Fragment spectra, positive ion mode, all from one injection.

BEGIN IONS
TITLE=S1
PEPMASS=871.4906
199.107 58 C9H15N2O3+
213.161 83 C16H21+
217.133 110 C13H17N2O+
227.103 190
245.128 134 C14H17N2O2+
284.197 69
316.164 74 C17H22N3O3+
344.182 999
345.185 156
381.248 68
491.252 82
500.324 71
528.317 113
588.302 590
589.306 168
659.338 172
660.339 53
871.491 307 C43H67N8O11+ (precursor)
END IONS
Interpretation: Ion C43H67N8O11+, likely [M+H]+ of C43H66N8O11; structure open. Confidence 0.76. RT 4.8 min.

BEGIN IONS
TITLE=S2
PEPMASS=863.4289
120.080 82 C8H10N+
141.102 82 C7H13N2O+
169.097 116 C8H13N2O2+
217.130 91
227.102 349
244.129 95
245.128 120 C14H17N2O2+
316.166 115
326.171 430
456.277 80
473.237 137
542.268 104
548.272 483
549.274 184
613.332 102
641.330 212
695.339 80
863.428 999 C43H59N8O11+ (precursor)
END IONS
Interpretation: Ion C43H59N8O11+, likely [M+H]+ of C43H58N8O11; structure open. Confidence 0.77. RT 4.8 min.

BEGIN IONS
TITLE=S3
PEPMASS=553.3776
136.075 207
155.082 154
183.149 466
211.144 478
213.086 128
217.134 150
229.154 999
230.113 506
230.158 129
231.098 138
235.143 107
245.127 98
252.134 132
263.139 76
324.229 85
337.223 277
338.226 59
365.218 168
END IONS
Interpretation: Ion C28H50N5O6+, likely [M+H]+ of C28H49N5O6; structure open. The selected precursor is its M+1 isotope peak. Confidence 0.83. RT 4.8 min.

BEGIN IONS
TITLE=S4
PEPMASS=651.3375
120.081 51 C8H10N+
167.081 97 C8H11N2O2+
183.148 100 C10H19N2O+
184.106 109
195.075 85 C9H11N2O3+
201.128 55 C14H17O+
212.102 489 C9H14N3O3+
213.106 69
229.155 999 C11H21N2O3+
230.114 104
230.158 181
244.128 61 C10H18N3O4+
245.121 54
309.144 155
343.196 63
423.221 47
440.249 260
441.251 46
END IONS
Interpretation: Ion C30H47N6O10+, likely [M+H]+ of C30H46N6O10; structure open. A better scan would help confirm this. Confidence 0.87. RT 4.8 min.

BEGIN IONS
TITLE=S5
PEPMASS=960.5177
211.145 42 C16H19+
217.135 59
245.129 72
263.139 51 C14H19N2O3+
300.191 69
337.223 56
357.211 41
360.190 43
365.218 82
399.202 48
454.265 999
455.268 236
456.275 40
553.335 33
661.336 33
698.385 293
699.389 114
960.517 368 C49H70N9O11+ (precursor)
END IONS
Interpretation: Ion C49H70N9O11+, likely [M+H]+ of C49H69N9O11; structure open. Confidence 0.87. RT 4.8 min.

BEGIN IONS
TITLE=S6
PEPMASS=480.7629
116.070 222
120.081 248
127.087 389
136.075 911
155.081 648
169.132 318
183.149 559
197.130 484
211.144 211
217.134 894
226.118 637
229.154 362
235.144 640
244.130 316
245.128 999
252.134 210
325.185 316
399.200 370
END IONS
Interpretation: Low-mass fragments fit 127.087 C6H11N2O+, 120.081 C8H10N+, 116.070 C5H10NO2+. No confident formula. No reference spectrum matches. RT 4.8 min.

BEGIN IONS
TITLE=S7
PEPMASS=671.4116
120.080 42 C8H10N+
195.112 38
199.145 35
217.133 83 C13H17N2O+
244.129 35
245.128 117 C14H17N2O2+
263.141 34
279.170 59
342.181 38
360.192 90
376.223 197
377.224 55
473.275 999 C25H37N4O5+
474.278 241
475.277 37
END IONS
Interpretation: [M+H]+ of C35H54N6O7; a weak lead is CC(C)CC(NC(=O)C(Cc1ccccc1)NC(=O)C1CCCN1C(=O)C1CCCN1C(=O)C(NC(=O)C(N)C(C)C)C(C)C)C(=O)O or something close to it. Confidence 0.58. RT 4.9 min.
Chance of each structure for C35H54N6O7 [M+H]+: CC(C)CC(NC(=O)C(Cc1ccccc1)NC(=O)C1CCCN1C(=O)C1CCCN1C(=O)C(NC(=O)C(N)C(C)C)C(C)C)C(=O)O 0.58 | CCC(C)C(NC(=O)C(Cc1ccccc1)NC(=O)C1CCCN1C(=O)C1CCCN1C(=O)C(NC(=O)C(N)C(C)C)C(C)C)C(=O)O (in silico) 0.05 | other 0.37

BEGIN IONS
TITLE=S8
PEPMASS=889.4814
155.081 33
217.134 107 C13H17N2O+
229.155 266 C11H21N2O3+
235.144 35
245.128 99
263.140 89
286.176 105
360.192 80
383.228 999
384.232 202
399.202 53
530.296 42
627.350 374
628.352 138
790.415 31
889.480 312 C46H65N8O10+ (precursor)
END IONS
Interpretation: [M+H]+ of C46H64N8O10; a weak lead is CCC(C)C(NC(=O)C1CCCN1C(=O)CNC(=O)C1CCCN1C(=O)C(Cc1ccccc1)NC(=O)C1CCCN1C(=O)C(Cc1ccc(O)cc1)NC(=O)C(N)C(C)C)C(=O)O or something close to it. Confidence 0.51. RT 4.9 min.
Chance of each structure for C46H64N8O10 [M+H]+: CCC(C)C(NC(=O)C1CCCN1C(=O)CNC(=O)C1CCCN1C(=O)C(Cc1ccccc1)NC(=O)C1CCCN1C(=O)C(Cc1ccc(O)cc1)NC(=O)C(N)C(C)C)C(=O)O 0.38 | other 0.62

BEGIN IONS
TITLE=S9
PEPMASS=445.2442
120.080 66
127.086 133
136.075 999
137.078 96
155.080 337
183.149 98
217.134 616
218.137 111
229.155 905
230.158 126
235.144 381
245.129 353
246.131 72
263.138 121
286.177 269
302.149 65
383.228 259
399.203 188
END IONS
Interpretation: Neutral losses: C2H6O to 399.203. Ranked ion formulas (unconfirmed): C23H33N4O5+ (96% of fragment height). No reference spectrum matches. RT 4.9 min.

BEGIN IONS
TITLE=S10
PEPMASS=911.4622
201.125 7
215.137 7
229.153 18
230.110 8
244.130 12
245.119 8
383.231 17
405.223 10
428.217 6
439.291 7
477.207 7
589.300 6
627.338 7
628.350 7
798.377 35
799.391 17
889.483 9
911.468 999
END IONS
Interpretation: [M+Na]+ of C46H64N8O10; a weak lead is CCC(C)C(NC(=O)C1CCCN1C(=O)CNC(=O)C1CCCN1C(=O)C(Cc1ccccc1)NC(=O)C1CCCN1C(=O)C(Cc1ccc(O)cc1)NC(=O)C(N)C(C)C)C(=O)O or something close to it. Class: Carboxylic acids and derivatives. Another ion of the same compound would help confirm this. Confidence 0.50. RT 4.9 min.

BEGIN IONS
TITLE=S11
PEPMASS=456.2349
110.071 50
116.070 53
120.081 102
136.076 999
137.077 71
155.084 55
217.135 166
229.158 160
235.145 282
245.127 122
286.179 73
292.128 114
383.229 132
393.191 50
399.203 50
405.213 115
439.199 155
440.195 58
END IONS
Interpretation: Low-mass fragments fit 136.076 C8H10NO+, 120.081 C8H10N+, 116.070 C5H10NO2+. No confident formula. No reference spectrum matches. RT 4.9 min.

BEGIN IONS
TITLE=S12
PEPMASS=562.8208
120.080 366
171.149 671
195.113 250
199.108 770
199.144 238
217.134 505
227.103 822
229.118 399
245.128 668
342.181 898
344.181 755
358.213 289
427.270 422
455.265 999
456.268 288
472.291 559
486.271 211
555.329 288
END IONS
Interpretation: Low-mass fragments fit 120.080 C8H10N+. No confident formula. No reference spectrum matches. RT 4.9 min.

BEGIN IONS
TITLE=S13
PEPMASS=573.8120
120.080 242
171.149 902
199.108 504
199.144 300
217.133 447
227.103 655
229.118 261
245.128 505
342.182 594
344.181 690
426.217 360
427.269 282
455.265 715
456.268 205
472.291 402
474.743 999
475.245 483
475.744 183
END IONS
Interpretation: Low-mass fragments fit 120.080 C8H10N+. No confident formula. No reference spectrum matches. RT 5.0 min.

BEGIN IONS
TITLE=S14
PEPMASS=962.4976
217.134 208 C13H17N2O+
227.103 394
245.129 208
268.165 174 C13H22N3O3+
326.171 646
327.176 107
471.223 184
473.239 176
548.272 999
549.275 251
570.292 273
641.331 102
740.398 285
741.402 94
792.393 797
793.398 302
887.466 100 C46H63N8O10+ loss of C2H5NO2
962.497 799 C48H68N9O12+ (precursor)
END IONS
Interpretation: Ion C48H68N9O12+, likely [M+H]+ of C48H67N9O12; structure open. Class: Carboxylic acids and derivatives. Confidence 0.85. RT 5.0 min.
Chance of each structure for C48H67N9O12 [M+H]+: CC(NC(=O)C(N)C(C)C)C(=O)N1CCCC1C(=O)NC(Cc1ccccc1)C(=O)N1CCCC1C(=O)NC(CCC(=O)O)C(=O)NC(C(=O)NC(Cc1ccccc1)C(=O)NCC(=O)O)C(C)C (in silico) 0.14 | other 0.86

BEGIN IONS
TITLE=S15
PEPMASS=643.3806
120.079 123 C8H10N+
127.086 219 C6H11N2O+
155.080 495 C7H11N2O2+
183.148 999 C10H19N2O+
184.152 126
211.144 721 C11H19N2O2+
212.148 125
217.133 146 C13H17N2O+
229.154 223 C11H21N2O3+
230.113 132 C9H16N3O4+
244.130 162
245.128 182 C14H17N2O2+
284.138 187 C16H18N3O2+
302.149 150 C16H20N3O3+
342.238 846
343.241 213
399.202 179 C21H27N4O4+
643.378 141 C33H51N6O7+ (precursor)
END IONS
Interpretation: [M+H]+ of C33H50N6O7; a weak lead is CCC(C)C(NC(=O)C1CCCN1C(=O)C(Cc1ccccc1)NC(=O)C1CCCN1C(=O)CN)C(=O)NC(CC(C)C)C(=O)O or something close to it. Confidence 0.51. RT 5.0 min.
Chance of each structure for C33H50N6O7 [M+H]+: CCC(C)C(NC(=O)C(NC(=O)C1CCCN1C(=O)C(Cc1ccccc1)NC(=O)C1CCCN1C(=O)CN)C(C)CC)C(=O)O 0.09 | CCC(C)C(NC(=O)C1CCCN1C(=O)C(Cc1ccccc1)NC(=O)C1CCCN1C(=O)CN)C(=O)NC(CC(C)C)C(=O)O 0.03 | other 0.88

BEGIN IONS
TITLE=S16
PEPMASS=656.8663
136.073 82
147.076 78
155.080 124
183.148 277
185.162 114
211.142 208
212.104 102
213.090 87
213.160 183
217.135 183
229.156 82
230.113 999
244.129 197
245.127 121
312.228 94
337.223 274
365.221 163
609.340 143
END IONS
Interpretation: No confident formula. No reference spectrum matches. RT 5.1 min.

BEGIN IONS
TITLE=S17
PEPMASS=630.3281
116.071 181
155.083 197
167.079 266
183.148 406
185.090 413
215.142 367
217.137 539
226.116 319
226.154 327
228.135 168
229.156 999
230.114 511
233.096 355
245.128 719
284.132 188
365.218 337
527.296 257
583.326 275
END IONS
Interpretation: Low-mass fragments fit 116.071 C5H10NO2+. No confident formula. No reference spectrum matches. RT 5.1 min.

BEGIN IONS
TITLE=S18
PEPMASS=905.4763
199.109 112
217.133 221 C13H17N2O+
227.104 515
229.153 245
244.131 118
245.127 267 C14H17N2O2+
268.167 168 C18H22NO+
326.171 627
344.182 121
471.226 199
491.249 999
492.253 317
570.294 199
638.325 111
735.370 810
736.375 416
740.397 186
905.477 500 C46H65N8O11+ (precursor)
END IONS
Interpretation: [M+H]+ of C46H64N8O11; probably CC(NC(=O)C(N)C(C)C)C(=O)N1CCCC1C(=O)NC(Cc1ccccc1)C(=O)N1CCCC1C(=O)NC(CCC(=O)O)C(=O)NC(C(=O)NC(Cc1ccccc1)C(=O)O)C(C)C or a near isomer. Class: Carboxylic acids and derivatives. Confidence 0.77. RT 5.1 min.
Chance of each structure for C46H64N8O11 [M+H]+: CC(NC(=O)C(N)C(C)C)C(=O)N1CCCC1C(=O)NC(Cc1ccccc1)C(=O)N1CCCC1C(=O)NC(CCC(=O)O)C(=O)NC(C(=O)NC(Cc1ccccc1)C(=O)O)C(C)C 0.77 | other 0.23

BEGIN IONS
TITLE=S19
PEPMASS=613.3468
120.080 63 C8H10N+
169.134 154
197.129 314 C10H17N2O2+
198.132 57
201.124 83 C9H17N2O3+
217.135 105
245.113 999 C10H17N2O5+
246.118 132
296.197 294
342.182 205
395.265 132
427.271 77 C17H39N4O8+
455.265 177
472.290 85 C24H42NO8+
492.318 65
555.327 60 C28H47N2O9+ loss of CH2N2O
583.324 247
584.325 77
END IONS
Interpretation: Tentative composition C29H49N4O10+. Confidence 0.51. RT 5.1 min.

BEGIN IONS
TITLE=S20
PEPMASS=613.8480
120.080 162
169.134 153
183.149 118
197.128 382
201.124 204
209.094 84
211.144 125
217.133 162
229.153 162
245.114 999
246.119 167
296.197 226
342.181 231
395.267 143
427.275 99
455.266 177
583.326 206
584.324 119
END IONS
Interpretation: Low-mass fragments fit 120.080 C8H10N+. No confident formula. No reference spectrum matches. RT 5.2 min.

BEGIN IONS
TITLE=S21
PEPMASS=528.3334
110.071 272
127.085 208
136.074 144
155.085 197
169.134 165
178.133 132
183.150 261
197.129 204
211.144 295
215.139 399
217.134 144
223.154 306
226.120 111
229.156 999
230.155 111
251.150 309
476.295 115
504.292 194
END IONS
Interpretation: Low-mass fragments fit 169.134 C9H17N2O+, 155.085 C12H11+. No confident formula. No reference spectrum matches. RT 5.2 min.

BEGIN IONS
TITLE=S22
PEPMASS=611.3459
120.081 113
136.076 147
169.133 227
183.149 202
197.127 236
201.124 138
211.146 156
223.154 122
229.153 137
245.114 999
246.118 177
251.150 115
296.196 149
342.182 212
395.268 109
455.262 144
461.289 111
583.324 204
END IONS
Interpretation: Low-mass fragments fit 136.076 C8H10NO+, 120.081 C8H10N+. No confident formula. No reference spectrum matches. RT 5.2 min.

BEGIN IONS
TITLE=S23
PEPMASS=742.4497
155.081 317 C7H11N2O2+
183.149 733 C10H19N2O+
211.144 999 C11H19N2O2+
215.139 242 C10H19N2O3+
229.156 350
230.114 282
231.170 245 C11H23N2O3+
244.129 323
245.116 178 C15H17O3+
302.152 264
324.231 285 C22H30NO+
399.204 269
441.307 701
442.314 257
512.285 250 C27H38N5O5+
597.371 199
625.376 240
742.447 365 C38H60N7O8+ (precursor)
END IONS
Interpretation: [M+H]+ of C38H59N7O8; a weak lead is CCC(C)C(NC(=O)C(NC(=O)C1CCCN1C(=O)C(Cc1ccccc1)NC(=O)C1CCCN1C(=O)CN)C(C)CC)C(=O)NC(C(=O)O)C(C)C or something close to it. Confidence 0.52. RT 5.2 min.
Chance of each structure for C38H59N7O8 [M+H]+: CCC(C)C(NC(=O)C(NC(=O)C1CCCN1C(=O)C(Cc1ccccc1)NC(=O)C1CCCN1C(=O)CN)C(C)CC)C(=O)NC(C(=O)O)C(C)C 0.23 | CCC(C)C(NC(=O)C1CCCN1C(=O)C(Cc1ccccc1)NC(=O)C1CCCN1C(=O)CN)C(=O)NC(CC(C)C)C(=O)NC(C(=O)O)C(C)C 0.16 | other 0.61

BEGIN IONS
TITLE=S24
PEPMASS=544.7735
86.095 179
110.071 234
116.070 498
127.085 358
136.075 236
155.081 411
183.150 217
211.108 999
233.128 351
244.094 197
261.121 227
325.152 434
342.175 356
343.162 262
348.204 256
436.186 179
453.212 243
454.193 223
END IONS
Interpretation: Low-mass fragments fit 116.070 C5H10NO2+, 86.095 C5H12N+. No confident formula. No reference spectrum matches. RT 5.2 min.

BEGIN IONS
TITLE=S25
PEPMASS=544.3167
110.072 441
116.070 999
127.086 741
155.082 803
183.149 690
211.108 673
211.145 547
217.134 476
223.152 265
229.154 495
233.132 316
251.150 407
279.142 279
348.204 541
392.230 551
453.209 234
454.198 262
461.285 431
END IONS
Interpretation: Low-mass fragments fit 116.070 C5H10NO2+. No confident formula. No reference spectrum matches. RT 5.3 min.

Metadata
Sample origin: Staphylococcus aureus
MS platform: impact
Strain: LAC
Time: 0.5 h
Method: positive polarity, MS2
Medium: CA-MHB
Project: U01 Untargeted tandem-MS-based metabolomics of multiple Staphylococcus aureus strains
